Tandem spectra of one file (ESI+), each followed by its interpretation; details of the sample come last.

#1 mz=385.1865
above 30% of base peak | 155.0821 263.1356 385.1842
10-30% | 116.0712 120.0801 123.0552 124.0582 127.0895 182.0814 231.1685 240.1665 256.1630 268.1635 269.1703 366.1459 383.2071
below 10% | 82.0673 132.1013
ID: Formula candidates: C20H25N4O4+ 0.17. Low-mass fragments fit 120.0801 C8H10N+, 116.0712 C5H10NO2+. Possible markers: 120.0801 (phenylalanine immonium). tR 2.6 min.

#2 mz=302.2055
above 30% of base peak | 86.0972 [C5H12N+] 132.1014 [C6H14NO2+ loss of C8H14N2O2] 143.1173 [C7H15N2O+ loss of C7H13NO3] 171.1109 [C8H15N2O2+ loss of C6H13NO2]
10-30% | 144.1206 302.2059 [C14H28N3O4+ (precursor)]
below 10% | 75.0575 87.0997 116.0739 120.0809 [C8H10N+ loss of C6H18N2O4] 147.0443 [C9H7O2+ loss of C5H21N3O2] 159.0917 [C10H11N2+ loss of C4H17NO4] 172.1162 176.0695 245.1833 [C12H25N2O3+ loss of C2H3NO] 278.8279 284.1473 291.6974
ID: Ion C14H28N3O4+, likely [M+H]+ of C14H27N3O4; structure open. Estimated probability 0.71. tR 2.5 min.
Candidates for C14H27N3O4 [M+H]+, with the chance of each: CC(C)CC(N)C(=O)NCC(=O)NC(CC(C)C)C(=O)O: 0.07; Gly-Leu-Leu, CC(C)CC(NC(=O)C(CC(C)C)NC(=O)CN)C(=O)O: 0.06; Gly-Leu-Ile, CCC(C)C(NC(=O)C(CC(C)C)NC(=O)CN)C(=O)O: 0.06; Gly-Ile-Leu, CCC(C)C(NC(=O)CN)C(=O)NC(CC(C)C)C(=O)O: 0.04; Ala-Val-Leu, CC(C)CC(NC(=O)C(NC(=O)C(C)N)C(C)C)C(=O)O: 0.03; other: 0.74

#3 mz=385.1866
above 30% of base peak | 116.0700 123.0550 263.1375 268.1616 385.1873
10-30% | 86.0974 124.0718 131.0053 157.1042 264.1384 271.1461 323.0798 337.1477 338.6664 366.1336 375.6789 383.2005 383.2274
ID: Low-mass fragments fit 116.0700 C5H10NO2+. tR 2.6 min.

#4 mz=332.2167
above 30% of base peak | 86.0982 120.0816 173.1283 [C8H17N2O2+ loss of C7H13NO3] 201.1225 [C9H17N2O3+ loss of C6H13NO2]
10-30% | 123.0442 [C7H7O2+] 136.0709 [C3H10N3O3+ loss of C12H20O2] 174.1337 202.1260 245.1022 297.1064
below 10% | 130.0675 132.0969 147.1109 [C6H15N2O2+ loss of C9H15NO3] 149.0633 175.1117 [C12H15O+ loss of C3H15N3O4] 185.1617 225.0982 330.1886
ID: Ion C15H30N3O5+, likely [M+H]+ of C15H29N3O5; structure open. A better scan would help confirm this. Estimated probability 0.92. tR 2.5 min.

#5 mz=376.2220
above 30% of base peak | 86.0975 114.0923 120.0797 [C8H10N+] 132.1009 [C6H14NO2+] 197.1288 [C10H17N2O2+ loss of C10H13NO2] 212.1745 [C11H22N3O+ loss of C9H8O3] 215.1370 [C10H19N2O3+ loss of C10H11NO] 243.1318 [C11H19N2O4+ loss of C9H11N] 244.1285 [C10H18N3O4+ loss of C10H12] 261.1540 356.2234 374.2236 376.2199 [C20H30N3O4+ (precursor)]
10-30% | 100.0753 [C5H10NO+] 230.1863 233.1631 [C14H21N2O+ loss of C6H9NO3] 258.1274 [C19H16N+ loss of CH14N2O4] 263.1405 [C19H19O+ loss of CH11N3O3]
ID: Tentative composition C20H30N3O4+. Estimated probability 0.57. tR 2.6 min.
Candidates for C20H29N3O4 [M+H]+, with the chance of each: Leu-Phe-Pro, CC(C)CC(N)C(=O)NC(Cc1ccccc1)C(=O)N1CCCC1C(=O)O: 0.20; Ile-Phe-Pro, CCC(C)C(N)C(=O)NC(Cc1ccccc1)C(=O)N1CCCC1C(=O)O: 0.16; Phe-Leu-Pro, CC(C)CC(NC(=O)C(N)Cc1ccccc1)C(=O)N1CCCC1C(=O)O: 0.04; Phe-Ile-Pro, CCC(C)C(NC(=O)C(N)Cc1ccccc1)C(=O)N1CCCC1C(=O)O: 0.04; other: 0.56

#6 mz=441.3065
above 30% of base peak | 441.3036 [C22H41N4O5+ (precursor)]
10-30% | 195.1463 [C11H19N2O+] 298.2442 326.2417 [C17H32N3O3+ loss of C5H9NO2]
below 10% | 86.0973 [C5H12N+] 114.0910 [C6H12NO+] 116.0711 [C5H10NO2+] 168.1339 185.1641 [C10H21N2O+] 196.1311 [C11H18NO2+] 213.1216 [C10H17N2O3+] 213.1586 [C11H21N2O2+] 229.1514 [C11H21N2O3+] 230.1102 [C9H16N3O4+] 327.2409 [C21H31N2O+ loss of CH10N2O4] 438.7254 439.2571 439.2969
ID: Tentative composition C22H41N4O5+. Estimated probability 0.65. tR 2.7 min.

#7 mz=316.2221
above 30% of base peak | 86.0983 116.0721 120.0799 [C8H10N+ loss of C7H20N2O4] 125.0953 [C8H13O+ loss of C7H17N3O3] 157.1324 [C8H17N2O+ loss of C7H13NO3] 185.1282 [C9H17N2O2+ loss of C6H13NO2] 316.2254
10-30% | 128.1068 [C7H14NO+ loss of C8H16N2O3] 143.1080 166.0879 171.1140 175.1160 183.1154 [C14H15+ loss of CH15N3O4] 194.1236 242.1476 [C11H20N3O3+ loss of C4H10O] 285.1748 300.1585 314.2122
ID: Ion C15H30N3O4+, likely [M+H]+ of C15H29N3O4; structure open. A better scan would help confirm this. Estimated probability 0.75. tR 2.5 min.
Candidates for C15H29N3O4 [M+H]+, with the chance of each: Leu-Ala-Leu, CC(C)CC(N)C(=O)NC(C)C(=O)NC(CC(C)C)C(=O)O: 0.11; Ala-Ile-Ile, CCC(C)C(NC(=O)C(NC(=O)C(C)N)C(C)CC)C(=O)O: 0.05; Ala-Leu-Ile, CCC(C)C(NC(=O)C(CC(C)C)NC(=O)C(C)N)C(=O)O: 0.04; Ala-Ile-Leu, CCC(C)C(NC(=O)C(C)N)C(=O)NC(CC(C)C)C(=O)O: 0.04; Ile-Ala-Ile, CCC(C)C(N)C(=O)NC(C)C(=O)NC(C(=O)O)C(C)CC: 0.04; other: 0.72

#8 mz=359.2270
above 30% of base peak | 116.0703 [C5H10NO2+] 120.0805 [C8H10N+] 247.1425 [C14H19N2O2+ loss of C2H12N2O3] 263.1383 [C14H19N2O3+ loss of C2H12N2O2]
10-30% | 200.1372 [C9H18N3O2+ loss of C7H13NO3] 201.1373 [C13H17N2+ loss of C3H14N2O5] 202.1216 [C13H16NO+ loss of C3H15N3O4] 228.1329 [C10H18N3O3+ loss of C6H13NO2] 229.1507 230.1160 [C14H16NO2+ loss of C2H15N3O3] 345.1752
below 10% | 86.0981 100.0747 [C5H10NO+] 121.0829 132.0790 [C9H10N+] 155.1175 [C8H15N2O+] 245.1239 [C9H17N4O4+ loss of C7H14O] 359.2314
ID: Tentative composition C16H31N4O5+. Estimated probability 0.59. tR 2.5 min.

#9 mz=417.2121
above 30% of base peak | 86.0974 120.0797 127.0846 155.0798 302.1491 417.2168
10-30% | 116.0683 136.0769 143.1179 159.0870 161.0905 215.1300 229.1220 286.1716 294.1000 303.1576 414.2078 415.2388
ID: Low-mass fragments fit 161.0905 C6H13N2O3+, 86.0974 C5H12N+. Possible markers: 86.0974 (leucine or isoleucine immonium). tR 2.7 min.

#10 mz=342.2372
above 30% of base peak | 229.1533 [C11H21N2O3+ loss of C6H11NO] 342.2367 [C17H32N3O4+ (precursor)]
10-30% | 86.0970 [C5H12N+]
below 10% | 116.0724 120.0818 183.1465 [C10H19N2O+ loss of C7H13NO3] 199.1075 211.1447 [C11H19N2O2+ loss of C6H13NO2] 227.1756 [C12H23N2O2+ loss of C5H9NO2] 230.1555 340.1886
ID: Likely diprotin A, CCC(C)C(N)C(=O)N1CCCC1C(=O)NC(C(=O)O)C(C)CC or a close isomer (C17H31N3O4, [M+H]+). Likely class: Carboxylic acids and derivatives. Estimated probability 0.89. tR 2.5 min.
Candidates for C17H31N3O4 [M+H]+, with the chance of each: diprotin A, CCC(C)C(N)C(=O)N1CCCC1C(=O)NC(C(=O)O)C(C)CC: 0.31; Leu-Pro-Ile, CCC(C)C(NC(=O)C1CCCN1C(=O)C(N)CC(C)C)C(=O)O: 0.06; Ile-Pro-Leu, CCC(C)C(N)C(=O)N1CCCC1C(=O)NC(CC(C)C)C(=O)O: 0.04; Leu-Pro-Leu, CC(C)CC(N)C(=O)N1CCCC1C(=O)NC(CC(C)C)C(=O)O: 0.03; other: 0.56

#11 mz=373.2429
above 30% of base peak | 86.0976 116.0711 [C5H10NO2+] 132.1013 [C6H14NO2+] 197.1271 [C10H17N2O2+ loss of C7H16N2O3] 215.1374 [C10H19N2O3+ loss of C7H14N2O2] 242.1481 [C11H20N3O3+ loss of C6H13NO2] 243.1332 [C11H19N2O4+ loss of C6H14N2O] 244.1315 [C15H18NO2+ loss of C2H15N3O3] 373.2406 [C17H33N4O5+ (precursor)]
10-30% | 87.1019 120.0799 [C8H10N+] 193.1367 216.1373 [C14H18NO+ loss of C3H15N3O4] 227.1384 [C11H19N2O3+ loss of C6H14N2O2] 261.1552 [C10H21N4O4+ loss of C7H12O] 279.1308 355.2342 [C17H31N4O4+ loss of H2O] 356.2251
ID: Ion C17H33N4O5+, likely [M+H]+ of C17H32N4O5; structure open. Estimated probability 0.92. tR 2.5 min.

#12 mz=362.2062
above 30% of base peak | 120.0801 [C8H10N+] 247.1425 [C14H19N2O2+ loss of C5H9NO2] 263.1368 [C14H19N2O3+ loss of C5H9NO] 362.2059 [C19H28N3O4+ (precursor)]
10-30% | 116.0703 [C5H10NO2+]
below 10% | 100.0750 [C5H10NO+] 121.0835 131.0483 201.1374 [C13H17N2+ loss of C6H11NO4] 202.1233 [C13H16NO+ loss of C6H12N2O3] 219.1476 229.1517 [C11H21N2O3+ loss of C8H7NO] 230.1159 [C14H16NO2+ loss of C5H12N2O2] 248.1468 264.1402 345.1803 [C19H25N2O4+ loss of NH3] 360.1934
ID: Tentatively Val-Phe-Pro, CC(C)C(N)C(=O)NC(Cc1ccccc1)C(=O)N1CCCC1C(=O)O or a related isomer (C19H27N3O4, [M+H]+). Likely class: Carboxylic acids and derivatives. Estimated probability 0.52. tR 2.5 min.

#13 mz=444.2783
above 30% of base peak | 86.0969 [C5H12N+] 158.0917 [C6H12N3O2+] 186.0899 [C12H12NO+] 186.1245 206.1156 [C12H16NO2+] 214.1164 [C9H16N3O3+] 231.1022 313.1868 442.2690 442.7647 444.2781 [C20H38N5O6+ (precursor)]
10-30% | 120.0788 [C8H10N+] 169.0974 [C8H13N2O2+] 187.1077 [C8H15N2O3+] 200.1028 [C8H14N3O3+] 231.1696 [C11H23N2O3+] 327.1983 [C15H27N4O4+ loss of C5H11NO2] 428.2563
ID: Ion C20H38N5O6+, likely [M+H]+ of C20H37N5O6; structure open. A better scan would help confirm this. Estimated probability 0.90. tR 2.5 min.

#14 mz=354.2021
above 30% of base peak | 136.0751 [C8H10NO+] 354.1970 [C15H29N3NaO5+ (precursor)]
10-30% | 86.0985 110.0690 [C3H9N3Na+] 116.0658 120.0797 [C8H10N+] 124.0727 [C5H11NNaO+] 129.1029 [C6H13N2O+] 166.0583 [C5H9N3NaO2+ loss of C10H20O3] 197.1251 [C8H18N2NaO2+ loss of C7H11NO3] 198.0860 [C8H12N3O3+ loss of C7H17NaO2] 213.1277 241.1535 [C12H21N2O3+ loss of C3H8NNaO2] 245.0835 251.1430 322.1951 337.1718 [C15H26N2NaO5+ loss of NH3] 352.2038
ID: Tentative composition C15H29N3NaO5+. Another ion of the same compound would help confirm this. Estimated probability 0.61. tR 2.5 min.

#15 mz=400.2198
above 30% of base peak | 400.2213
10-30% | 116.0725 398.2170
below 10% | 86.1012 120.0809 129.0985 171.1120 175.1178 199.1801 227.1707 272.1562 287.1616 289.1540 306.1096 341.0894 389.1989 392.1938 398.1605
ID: Low-mass fragments fit 120.0809 C8H10N+. Possible markers: 120.0809 (phenylalanine immonium). tR 2.6 min.

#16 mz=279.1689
above 30% of base peak | 86.0981 120.0811 [C8H10N+ loss of C7H13NO3] 279.1697 [C15H23N2O3+ (precursor)]
10-30% | 121.0834
below 10% | 82.0741 119.9251 122.1081 165.0891 [C10H13O2+ loss of C5H10N2O] 183.0961 218.1532 [C14H20NO+ loss of CH3NO2] 233.1280 [C13H17N2O2+ loss of C2H6O] 236.1579 246.1747 255.0789 257.1439 261.1105 265.1647 273.1409
ID: Ion C15H23N2O3+, likely [M+H]+ of C15H22N2O3; structure open. Likely class: Carboxylic acids and derivatives. A better scan would help confirm this. Estimated probability 0.78. tR 2.5 min.
Candidates for C15H22N2O3 [M+H]+, with the chance of each: H-Leu-Phe-OH, CC(C)CC(N)C(=O)NC(Cc1ccccc1)C(=O)O: 0.17; other: 0.83

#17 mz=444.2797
above 30% of base peak | 86.0979 136.0743 [C8H10NO+] 143.1177 [C7H15N2O+] 186.1238 201.1307 214.1182 [C9H16N3O3+] 215.1376 [C10H19N2O3+] 229.1536 [C11H21N2O3+] 245.1843 [C12H25N2O3+ loss of C8H13N3O3] 297.0706 313.1844 [C14H25N4O4+ loss of C6H13NO2] 314.1775 442.1894 442.2696 444.2827 [C20H38N5O6+ (precursor)]
10-30% | 201.0864 [C8H13N2O4+] 357.0891 428.2553
ID: Ion C20H38N5O6+, likely [M+H]+ of C20H37N5O6; structure open. A better scan would help confirm this. Estimated probability 0.92. tR 2.6 min.

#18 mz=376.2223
above 30% of base peak | 86.0963 [C5H12N+] 116.0695 [C5H10NO2+] 132.1022 [C6H14NO2+] 215.1370 [C10H19N2O3+ loss of C10H11NO] 243.1338 [C11H19N2O4+ loss of C9H11N] 261.1573 [C15H21N2O2+ loss of C5H9NO2] 374.2278 376.2216 [C20H30N3O4+ (precursor)]
10-30% | 102.0548 [C4H8NO2+] 120.0815 [C8H10N+] 171.1497 [C9H19N2O+] 230.1893 [C16H24N+ loss of C4H6N2O4] 233.1602 244.1319 [C15H18NO2+ loss of C5H12N2O2] 245.1443 263.1388 [C14H19N2O3+ loss of C6H11NO]
below 10% | 212.1799 374.1515
ID: Tentatively Leu-Phe-Pro, CC(C)CC(N)C(=O)NC(Cc1ccccc1)C(=O)N1CCCC1C(=O)O or a related isomer (C20H29N3O4, [M+H]+). A better scan would help confirm this. Estimated probability 0.50. tR 2.6 min.

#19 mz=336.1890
above 30% of base peak | 86.0971 [C5H12N+] 120.0795 [C8H10N+] 129.1044 131.0815 [C5H11N2O2+] 166.0844 [C9H12NO2+ loss of C8H14N2O2] 177.1025 [C10H13N2O+ loss of C7H13NO3] 205.0917 264.0975 [C12H14N3O4+ loss of C5H12] 336.1862 [C17H26N3O4+ (precursor)]
10-30% | 110.0690 192.1360 [C12H18NO+ loss of C5H8N2O3] 219.1369 [C14H19O2+ loss of C3H7N3O2] 221.1516 [C14H21O2+ loss of C3H5N3O2] 233.1169 [C14H17O3+ loss of C3H9N3O] 239.1604 267.1375 299.1987 301.1229
ID: Ion C17H26N3O4+, likely [M+H]+ of C17H25N3O4; structure open. A better scan would help confirm this. Estimated probability 0.75. tR 2.7 min.
Candidates for C17H25N3O4 [M+H]+, with the chance of each: Leu-Gly-Phe, CC(C)CC(N)C(=O)NCC(=O)NC(Cc1ccccc1)C(=O)O: 0.15; Ile-Gly-Phe, CCC(C)C(N)C(=O)NCC(=O)NC(Cc1ccccc1)C(=O)O: 0.10; Gly-Leu-Phe, CC(C)CC(NC(=O)CN)C(=O)NC(Cc1ccccc1)C(=O)O: 0.09; other: 0.66

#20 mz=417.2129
above 30% of base peak | 86.0971 [C5H12N+] 120.0812 [C8H10N+] 132.0987 155.0800 [C7H11N2O2+] 302.1469 [C16H20N3O3+ loss of C5H9NO2] 417.2076 [C21H29N4O5+ (precursor)]
10-30% | 116.0686 127.0913 137.0578 156.0812 229.1563 [C16H21O+ loss of C5H8N4O4] 241.1204 [C16H17O2+ loss of C5H12N4O3] 245.1865 288.1230 [C16H18NO4+ loss of C5H11N3O] 324.1965 356.1555 [C19H22N3O4+ loss of C2H7NO] 415.1873 415.2522
ID: Tentative composition C21H29N4O5+. A better scan would help confirm this. Estimated probability 0.73. tR 2.7 min.
Candidates for C21H28N4O5 [M+H]+, with the chance of each: NC(Cc1ccccc1)C(=O)N1CCCC1C(=O)NCC(=O)N1CCCC1C(=O)O: 0.19; O=C(O)CNC(=O)C1CCCN1C(=O)C(Cc1ccccc1)NC(=O)C1CCCN1: 0.05; other: 0.76

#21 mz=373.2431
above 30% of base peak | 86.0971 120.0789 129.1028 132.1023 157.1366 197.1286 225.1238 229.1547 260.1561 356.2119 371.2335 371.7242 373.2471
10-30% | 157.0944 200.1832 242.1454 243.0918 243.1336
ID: Low-mass fragments fit 132.1023 C6H14NO2+, 129.1028 C6H13N2O+, 86.0971 C5H12N+. Possible markers: 86.0971 (leucine or isoleucine immonium). tR 2.5 min.

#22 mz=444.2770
above 30% of base peak | 86.0967 [C5H12N+] 186.1228 [C8H16N3O2+] 201.0810 206.1160 [C12H16NO2+] 214.1164 [C9H16N3O3+] 231.0950 245.1839 [C12H25N2O3+ loss of C8H13N3O3] 313.1856 [C14H25N4O4+ loss of C6H13NO2] 314.1685 [C14H24N3O5+ loss of C6H14N2O] 327.2015 [C15H27N4O4+ loss of C5H11NO2] 442.2626 444.2769 [C20H38N5O6+ (precursor)]
10-30% | 158.0906 [C6H12N3O2+] 169.1000 [C13H13+] 183.1097 200.1021 [C8H14N3O3+] 215.1294 231.1654
ID: Tentative composition C20H38N5O6+. A better scan would help confirm this. Estimated probability 0.73. tR 2.6 min.

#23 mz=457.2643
above 30% of base peak | 215.1360 [C10H19N2O3+] 229.1538 [C11H21N2O3+] 342.1998 [C16H28N3O5+ loss of C5H9NO2]
10-30% | 86.0962 [C5H12N+] 116.0702 [C5H10NO2+] 243.1310 [C11H19N2O4+] 343.2018 455.2396
below 10% | 101.0725 129.0637 [C5H9N2O2+] 197.1281 [C10H17N2O2+] 201.1247 202.1002 216.1461 292.1222 384.1454 455.1918 455.7061
ID: Tentative composition C21H37N4O7+. A better scan would help confirm this. Estimated probability 0.72. tR 2.6 min.

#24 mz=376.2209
above 30% of base peak | 86.0966 [C5H12N+] 243.1326 [C11H19N2O4+ loss of C9H11N] 374.2249 376.2210 [C20H30N3O4+ (precursor)]
10-30% | 116.0732 120.0802 [C8H10N+] 129.1005 [C6H13N2O+] 133.1045 169.1339 [C9H17N2O+] 173.0954 [C12H13O+] 201.1229 [C9H17N2O3+ loss of C11H13NO] 216.1372 [C14H18NO+ loss of C6H12N2O3] 233.1620 [C14H21N2O+ loss of C6H9NO3] 244.1376 261.1567 [C15H21N2O2+ loss of C5H9NO2] 357.1902 374.1194 374.7018
ID: Tentatively Leu-Phe-Pro, CC(C)CC(N)C(=O)NC(Cc1ccccc1)C(=O)N1CCCC1C(=O)O or a related isomer (C20H29N3O4, [M+H]+). A better scan would help confirm this. Estimated probability 0.51. tR 2.7 min.

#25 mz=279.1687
above 30% of base peak | 86.0973 [C5H12N+ loss of C10H11NO3] 120.0799 [C8H10N+ loss of C7H13NO3] 279.1673 [C15H23N2O3+ (precursor)]
10-30% | 121.0835
below 10% | 114.1019 132.1126 133.0404 144.0445 [C9H6NO+ loss of C6H17NO2] 147.1029 156.0795 165.0950 165.1394 166.0877 234.1426 236.8193 261.0263 261.1104 264.1137
ID: Ion C15H23N2O3+, likely [M+H]+ of C15H22N2O3; structure open. Likely class: Carboxylic acids and derivatives. Estimated probability 0.93. tR 2.6 min.
Candidates for C15H22N2O3 [M+H]+, with the chance of each: H-Leu-Phe-OH, CC(C)CC(N)C(=O)NC(Cc1ccccc1)C(=O)O: 0.19; 2-(2-aminohexanoylamino)-3-phenylpropanoic acid, CCCCC(N)C(=O)NC(Cc1ccccc1)C(=O)O: 0.07; H-Ile-Phe, CCC(C)C(N)C(=O)NC(Cc1ccccc1)C(=O)O: 0.03; other: 0.71

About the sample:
Source: Mus musculus
Instrument: maXis
This injection: strain: C57Bl/6; treatment: high-fat diet; method: reverse phase C18, ESI positive, maXis Impact HD; antibiotics: none; time: 5 months; extract: ethanol-water (9:1); material: feces; health: FVB, NASH driven HCC
Study: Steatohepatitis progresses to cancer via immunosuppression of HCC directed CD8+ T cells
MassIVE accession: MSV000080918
